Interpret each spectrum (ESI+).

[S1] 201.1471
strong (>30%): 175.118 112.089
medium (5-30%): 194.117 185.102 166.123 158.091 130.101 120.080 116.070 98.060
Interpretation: Unassigned. Eluted at 237 s.

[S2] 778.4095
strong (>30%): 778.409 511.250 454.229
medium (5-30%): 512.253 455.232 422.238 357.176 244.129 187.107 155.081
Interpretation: Ion C35H56N9O11+, likely [M+H]+ of C35H55N9O11; structure open. Estimated probability 0.71. Eluted at 239 s.
Annotated peaks: 155.081 = C7H11N2O2+; 187.107 = C8H15N2O3+; 778.409 = C35H56N9O11+ precursor
Ranked candidates for C35H55N9O11 [M+H]+: CC(C)CC(NC(=O)C1CCCN1C(=O)CN)C(=O)NCC(=O)N1CCCC1C(=O)N1CC(O)CC1C(=O)NCC(=O)N1CCCC1C(=O)NC(C)C(=O)O (in silico) 0.11; other 0.89

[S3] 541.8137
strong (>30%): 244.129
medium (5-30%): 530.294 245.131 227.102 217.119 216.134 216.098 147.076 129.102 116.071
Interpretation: Small ions: 147.076 C5H11N2O3+, 116.071 C5H10NO2+. Eluted at 243 s.

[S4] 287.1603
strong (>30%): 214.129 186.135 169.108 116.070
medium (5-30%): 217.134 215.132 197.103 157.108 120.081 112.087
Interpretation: Small ions: 120.081 C8H10N+, 116.070 C5H10NO2+. Eluted at 243 s.

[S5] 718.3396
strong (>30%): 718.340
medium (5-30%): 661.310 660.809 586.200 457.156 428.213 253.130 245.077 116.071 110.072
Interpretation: Small ions: 116.071 C5H10NO2+. Eluted at 249 s.

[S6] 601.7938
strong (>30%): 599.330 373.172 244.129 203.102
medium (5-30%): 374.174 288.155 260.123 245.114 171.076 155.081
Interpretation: Small ions: 171.076 C7H11N2O3+. Eluted at 249 s.

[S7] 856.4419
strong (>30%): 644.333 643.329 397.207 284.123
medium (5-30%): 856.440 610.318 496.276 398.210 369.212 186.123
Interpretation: Ion C37H62N9O14+, likely [M+H]+ of C37H61N9O14; structure open. Likely class: Carboxylic acids and derivatives. Estimated probability 0.85. Eluted at 254 s.
Annotated peaks: 186.123 = C8H16N3O2+; 284.123 = C12H18N3O5+; 856.440 = C37H62N9O14+ precursor
Ranked candidates for C37H61N9O14 [M+H]+: CCC(C)C(NC(=O)C(CCC(=O)O)NC(=O)CNC(=O)C1CCCN1C(=O)C(NC(=O)C(N)CC(N)=O)C(C)C)C(=O)NC(C(=O)NC(CCC(=O)O)C(=O)O)C(C)C (in silico) 0.07; CC(C)CC(NC(=O)C(CCC(=O)O)NC(=O)CNC(=O)C1CCCN1C(=O)C(NC(=O)C(N)CC(N)=O)C(C)C)C(=O)NC(C(=O)NC(CCC(=O)O)C(=O)O)C(C)C (in silico) 0.04; other 0.89

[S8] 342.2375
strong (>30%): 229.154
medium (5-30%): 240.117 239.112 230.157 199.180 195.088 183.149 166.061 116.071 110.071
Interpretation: [M+H]+ of C17H31N3O4; probably diprotin A, CCC(C)C(N)C(=O)N1CCCC1C(=O)NC(C(=O)O)C(C)CC or a near isomer. Estimated probability 0.87. Eluted at 259 s.
Annotated peaks: 110.071 = C5H8N3+; 116.071 = C5H10NO2+; 166.061 = C7H8N3O2+ (C10H24O2 lost); 183.149 = C10H19N2O+ (C7H13NO3 lost); 199.180 = C11H23N2O+ (C6H9NO3 lost); 229.154 = C11H21N2O3+ (C6H11NO lost)
Ranked candidates for C17H31N3O4 [M+H]+: diprotin A, CCC(C)C(N)C(=O)N1CCCC1C(=O)NC(C(=O)O)C(C)CC 0.14; Leu-Pro-Ile, CCC(C)C(NC(=O)C1CCCN1C(=O)C(N)CC(C)C)C(=O)O 0.03; other 0.83

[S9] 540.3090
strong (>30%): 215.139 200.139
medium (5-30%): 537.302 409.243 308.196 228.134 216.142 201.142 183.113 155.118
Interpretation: Candidate ion formulas, none certain: C27H46N3O6S+ (89% of fragment height). Eluted at 274 s.

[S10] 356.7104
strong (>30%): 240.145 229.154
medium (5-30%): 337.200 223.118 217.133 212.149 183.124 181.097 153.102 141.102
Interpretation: Small ions: 141.102 C7H13N2O+. Eluted at 279 s.

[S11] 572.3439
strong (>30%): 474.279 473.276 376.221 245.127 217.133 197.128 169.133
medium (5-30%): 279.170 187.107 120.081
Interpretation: Tentatively CC(C)CC(NC(=O)C(Cc1ccccc1)NC(=O)C1CCCN1C(=O)C1CCCN1C(=O)C(N)C(C)C)C(=O)O or a related isomer (C30H45N5O6, [M+H]+). Likely class: Polypeptides. Estimated probability 0.52. Eluted at 298 s.
Annotated peaks: 120.081 = C8H10N+; 169.133 = C9H17N2O+; 187.107 = C8H15N2O3+; 197.128 = C10H17N2O2+; 217.133 = C13H17N2O+; 245.127 = C14H17N2O2+; 279.170 = C15H23N2O3+; 376.221 = C20H30N3O4+ (C10H16N2O2 lost); 473.276 = C25H37N4O5+ (C5H9NO lost)
Ranked candidates for C30H45N5O6 [M+H]+: CC(C)CC(NC(=O)C(Cc1ccccc1)NC(=O)C1CCCN1C(=O)C1CCCN1C(=O)C(N)C(C)C)C(=O)O 0.30; CCC(C)C(NC(=O)C(Cc1ccccc1)NC(=O)C1CCCN1C(=O)C1CCCN1C(=O)C(N)C(C)C)C(=O)O (in silico) 0.03; other 0.67

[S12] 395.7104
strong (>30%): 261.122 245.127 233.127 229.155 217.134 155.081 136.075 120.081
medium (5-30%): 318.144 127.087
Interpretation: Small ions: 127.087 C6H11N2O+, 120.081 C8H10N+. Eluted at 299 s.

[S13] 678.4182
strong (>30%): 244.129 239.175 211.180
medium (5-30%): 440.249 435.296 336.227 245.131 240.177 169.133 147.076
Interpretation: Best ion formula, uncertain: C33H56N7O8+. Estimated probability 0.56. Eluted at 300 s.
Annotated peaks: 147.076 = C5H11N2O3+; 169.133 = C9H17N2O+; 211.180 = C12H23N2O+; 239.175 = C13H23N2O2+; 336.227 = C18H30N3O3+; 440.249 = C20H34N5O6+

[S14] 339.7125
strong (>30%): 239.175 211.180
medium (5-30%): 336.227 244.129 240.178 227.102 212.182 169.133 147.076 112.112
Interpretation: Small ions: 112.112 C7H14N+. Eluted at 300 s.

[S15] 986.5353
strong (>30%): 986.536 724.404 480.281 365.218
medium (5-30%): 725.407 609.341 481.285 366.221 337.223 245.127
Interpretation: Tentatively CCC(C)C(NC(=O)C1CCCN1C(=O)CNC(=O)C1CCCN1C(=O)C(Cc1ccccc1)NC(=O)C1CCCN1C(=O)C(Cc1ccc(O)cc1)NC(=O)C(N)C(C)C)C(=O)N1CCCC1C(=O)O or a related isomer (C51H71N9O11, [M+H]+). Likely class: Carboxylic acids and derivatives. Estimated probability 0.53. Eluted at 308 s.
Annotated peaks: 245.127 = C14H17N2O2+; 986.536 = C51H72N9O11+ precursor
Ranked candidates for C51H71N9O11 [M+H]+: CCC(C)C(NC(=O)C1CCCN1C(=O)CNC(=O)C1CCCN1C(=O)C(Cc1ccccc1)NC(=O)C1CCCN1C(=O)C(Cc1ccc(O)cc1)NC(=O)C(N)C(C)C)C(=O)N1CCCC1C(=O)O 0.53; CC(C)CC(NC(=O)C1CCCN1C(=O)CNC(=O)C1CCCN1C(=O)C(Cc1ccccc1)NC(=O)C1CCCN1C(=O)C(Cc1ccc(O)cc1)NC(=O)C(N)C(C)C)C(=O)N1CCCC1C(=O)O (in silico) 0.03; other 0.44

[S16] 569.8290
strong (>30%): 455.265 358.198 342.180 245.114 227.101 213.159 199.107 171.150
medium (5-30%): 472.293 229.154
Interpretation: Unknown. Eluted at 310 s.

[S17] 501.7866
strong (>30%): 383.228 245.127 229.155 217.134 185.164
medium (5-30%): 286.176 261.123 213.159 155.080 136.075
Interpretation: Unknown. Eluted at 314 s.

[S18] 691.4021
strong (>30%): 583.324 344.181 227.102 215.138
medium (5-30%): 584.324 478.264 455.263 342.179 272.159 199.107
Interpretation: Not annotated. Eluted at 326 s.

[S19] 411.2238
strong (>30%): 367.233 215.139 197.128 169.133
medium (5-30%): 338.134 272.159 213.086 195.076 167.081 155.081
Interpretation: Mass differences fit CO2 to 367.233. Eluted at 328 s.

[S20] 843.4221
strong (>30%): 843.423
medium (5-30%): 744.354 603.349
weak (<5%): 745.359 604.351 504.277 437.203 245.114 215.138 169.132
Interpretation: Ion C38H60N8NaO12+, likely [M+Na]+ of C38H60N8O12; structure open. This ion alone may not settle the call. Estimated probability 0.82. Eluted at 329 s.
Annotated peaks: 169.132 = C9H17N2O+; 215.138 = C10H19N2O3+; 843.423 = C38H60N8NaO12+ precursor

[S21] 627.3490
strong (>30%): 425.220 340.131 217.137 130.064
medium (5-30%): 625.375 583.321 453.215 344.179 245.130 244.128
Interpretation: Small ions: 130.064 C9H8N+. Eluted at 333 s.

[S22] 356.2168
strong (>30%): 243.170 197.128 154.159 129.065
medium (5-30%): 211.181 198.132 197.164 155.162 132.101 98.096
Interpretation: Best ion formula, uncertain: C17H30N3O5+. Estimated probability 0.66. Eluted at 333 s.
Annotated peaks: 98.096 = C6H12N+; 129.065 = C5H9N2O2+; 132.101 = C6H14NO2+; 154.159 = C10H20N+; 197.128 = C10H17N2O2+ (C7H13NO3 lost); 197.164 = C11H21N2O+ (C6H9NO4 lost); 211.181 = C12H23N2O+ (C5H7NO4 lost); 243.170 = C12H23N2O3+ (C5H7NO2 lost)

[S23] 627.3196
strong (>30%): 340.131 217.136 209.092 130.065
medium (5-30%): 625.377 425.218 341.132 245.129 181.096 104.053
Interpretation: Small ions: 130.065 C9H8N+. Eluted at 335 s.

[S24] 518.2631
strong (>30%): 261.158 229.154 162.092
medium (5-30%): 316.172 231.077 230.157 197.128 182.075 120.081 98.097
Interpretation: Small ions: 120.081 C8H10N+. Eluted at 338 s.

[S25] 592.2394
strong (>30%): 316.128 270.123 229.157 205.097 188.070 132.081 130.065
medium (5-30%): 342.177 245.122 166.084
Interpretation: Best ion formula, uncertain: C30H34N5O8+. Estimated probability 0.57. Eluted at 340 s.
Annotated peaks: 130.065 = C9H8N+; 132.081 = C9H10N+; 166.084 = C7H10N4O+•; 188.070 = C11H10NO2+; 205.097 = C11H13N2O2+; 229.157 = C14H19N3+•; 245.122 = C9H17N4O4+; 270.123 = C15H16N3O2+; 316.128 = C16H18N3O4+; 342.177 = C14H24N5O5+
Ranked candidates: O=C(O)CCC(NC(=O)C(Cc1c[nH]c2ccccc12)NC(=O)C1CCC(=O)N1)C(=O)NC(Cc1ccccc1)C(=O)O as [M+H]+ (in silico) 0.06; NC(CCC(=O)O)C(=O)NC(Cc1c[nH]c2ccccc12)C(=O)NC(CCC(=O)O)C(=O)NC(Cc1ccccc1)C(=O)O as [M+H-H2O]+ (in silico) 0.04; other 0.90

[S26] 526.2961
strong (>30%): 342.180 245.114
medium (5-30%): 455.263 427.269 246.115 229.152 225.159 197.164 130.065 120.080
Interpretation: Best ion formula, uncertain: C23H40N7O7+. This spectrum alone may not be enough to confirm it. Estimated probability 0.76. Eluted at 341 s.
Annotated peaks: 120.080 = C8H10N+; 130.065 = C9H8N+; 197.164 = C11H21N2O+; 225.159 = C12H21N2O2+; 342.180 = C16H26N2O6+•; 455.263 = C20H35N6O6+ (C3H5NO lost)
Ranked candidates for C23H39N7O7 [M+H]+: NCCCCC(NC(=O)CNC(=O)C1CCCN1)C(=O)N1CCCC1C(=O)NC(CCC(N)=O)C(=O)O (in silico) 0.12; other 0.88

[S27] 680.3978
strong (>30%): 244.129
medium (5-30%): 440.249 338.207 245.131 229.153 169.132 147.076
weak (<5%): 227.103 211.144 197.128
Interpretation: Ion C32H54N7O9+, likely [M+H]+ of C32H53N7O9; structure open. Estimated probability 0.81. Eluted at 343 s.
Annotated peaks: 147.076 = C5H11N2O3+; 197.128 = C10H17N2O2+

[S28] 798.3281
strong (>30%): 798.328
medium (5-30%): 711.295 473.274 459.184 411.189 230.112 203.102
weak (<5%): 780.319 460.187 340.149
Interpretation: Best ion formula, uncertain: C35H49N7NaO13+. Estimated probability 0.51. Eluted at 344 s.
Annotated peaks: 780.319 = C35H47N7NaO12+ (H2O lost); 798.328 = C35H49N7NaO13+ precursor

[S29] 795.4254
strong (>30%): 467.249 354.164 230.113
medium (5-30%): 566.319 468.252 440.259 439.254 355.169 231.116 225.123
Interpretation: Ion C36H59N8O12+, likely [M+H]+ of C36H58N8O12; structure open. Estimated probability 0.79. Eluted at 347 s.
Annotated peaks: 225.123 = C11H17N2O3+; 230.113 = C9H16N3O4+
Ranked candidates for C36H58N8O12 [M+H]+: CCC(C)C(NC(=O)C(CCC(=O)O)NC(=O)C(CC(C)C)NC(=O)C1CCC(=O)N1)C(=O)NC(C(=O)N1CCCC1C(=O)NC(CC(N)=O)C(=O)O)C(C)C (in silico) 0.08; CCC(C)C(NC(=O)C1CCC(=O)N1)C(=O)NC(CCC(=O)O)C(=O)NC(C(=O)NC(C(=O)N1CCCC1C(=O)NC(CC(N)=O)C(=O)O)C(C)C)C(C)CC (in silico) 0.03; other 0.89

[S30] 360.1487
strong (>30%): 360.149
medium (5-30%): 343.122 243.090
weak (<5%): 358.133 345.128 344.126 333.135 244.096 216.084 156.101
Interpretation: Mass differences fit NH3 to 343.122. Candidate ion formulas, none certain: C19H23ClN3O2+ (69% of fragment height); C15H27N3O3PS+ (72% of fragment height). Eluted at 349 s.

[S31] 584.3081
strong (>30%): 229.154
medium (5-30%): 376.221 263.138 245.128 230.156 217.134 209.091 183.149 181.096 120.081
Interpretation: Ion C30H42N5O7+, likely [M+H]+ of C30H41N5O7; structure open. Likely class: Polypeptides. Estimated probability 0.90. Eluted at 351 s.
Annotated peaks: 120.081 = C8H10N+; 181.096 = C9H13N2O2+; 183.149 = C10H19N2O+; 209.091 = C10H13N2O3+; 217.134 = C13H17N2O+; 229.154 = C11H21N2O3+; 245.128 = C14H17N2O2+; 263.138 = C14H19N2O3+

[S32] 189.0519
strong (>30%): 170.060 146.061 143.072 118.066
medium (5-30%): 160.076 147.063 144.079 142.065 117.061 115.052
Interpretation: Mass differences fit C2H2O3 to 115.052. Eluted at 352 s.

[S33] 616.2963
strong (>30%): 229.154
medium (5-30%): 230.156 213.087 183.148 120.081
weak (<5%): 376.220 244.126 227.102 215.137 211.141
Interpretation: Ion C30H42N5O9+, likely [M+H]+ of C30H41N5O9; structure open. Estimated probability 0.79. Eluted at 354 s.
Annotated peaks: 120.081 = C8H10N+; 183.148 = C10H19N2O+; 211.141 = C6H19N4O4+; 213.087 = C9H13N2O4+; 227.102 = C10H15N2O4+; 229.154 = C11H21N2O3+
Ranked candidates for C30H41N5O9 [M+H]+: CCC(C)C(NC(=O)C1CCCN1C(=O)C(Cc1ccccc1)NC(=O)C(CCC(=O)O)NC(=O)C1CCC(=O)N1)C(=O)O (in silico) 0.07; CC(C)CC(NC(=O)C1CCCN1C(=O)C(Cc1ccccc1)NC(=O)C(CCC(=O)O)NC(=O)C1CCC(=O)N1)C(=O)O (in silico) 0.04; other 0.89

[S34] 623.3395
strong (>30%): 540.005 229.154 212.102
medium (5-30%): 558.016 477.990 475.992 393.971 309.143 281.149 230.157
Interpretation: Best ion formula, uncertain: C29H47N6O9+. Estimated probability 0.65. Eluted at 355 s.
Annotated peaks: 212.102 = C9H14N3O3+; 229.154 = C11H21N2O3+

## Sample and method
Species: Cutibacterium acnes
MS platform: maXis
Study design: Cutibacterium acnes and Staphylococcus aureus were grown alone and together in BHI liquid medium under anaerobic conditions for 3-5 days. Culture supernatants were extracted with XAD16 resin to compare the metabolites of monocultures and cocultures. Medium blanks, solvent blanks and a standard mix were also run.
Strain: KPA171202
Medium: BHI liquid medium
Material: culture supernatant XAD16 extract
Treatment: monoculture
Setting: anaerobic culture
Method: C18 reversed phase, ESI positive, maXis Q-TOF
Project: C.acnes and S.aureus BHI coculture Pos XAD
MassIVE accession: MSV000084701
